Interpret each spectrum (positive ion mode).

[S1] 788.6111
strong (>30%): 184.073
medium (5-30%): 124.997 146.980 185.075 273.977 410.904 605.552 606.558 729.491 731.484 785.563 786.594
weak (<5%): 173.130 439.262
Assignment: Likely formula C44H86NO8P ([M+H]+, ion C44H87NO8P+). Likely class: Glycerophospholipids. (p = 0.81). RT 176 s.

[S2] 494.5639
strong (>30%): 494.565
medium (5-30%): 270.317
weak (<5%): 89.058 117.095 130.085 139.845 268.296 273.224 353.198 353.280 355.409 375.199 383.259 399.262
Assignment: Tentative composition C34H72N+. RT 110 s.

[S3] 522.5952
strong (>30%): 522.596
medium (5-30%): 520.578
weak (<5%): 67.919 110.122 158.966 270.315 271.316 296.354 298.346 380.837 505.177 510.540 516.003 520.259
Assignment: Tentative composition C36H76N+. RT 175 s.

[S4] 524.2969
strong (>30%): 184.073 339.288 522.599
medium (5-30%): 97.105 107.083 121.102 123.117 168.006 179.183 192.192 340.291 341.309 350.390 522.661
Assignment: Tentatively the lipid LPS 18:1 (C24H46NO9P, [M+H]+). RT 103 s.

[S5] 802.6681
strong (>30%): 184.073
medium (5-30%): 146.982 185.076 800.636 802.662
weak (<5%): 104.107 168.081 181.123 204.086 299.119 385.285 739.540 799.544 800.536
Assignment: Likely formula C46H92NO7P ([M+H]+, ion C46H93NO7P+). Likely class: Glycerophospholipids. (p = 0.74). RT 108 s.

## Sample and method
MS platform: maXis
Method: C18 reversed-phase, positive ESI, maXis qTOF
Run type: blank
Dataset: Cross Sectional CF Sputum Samples
Repository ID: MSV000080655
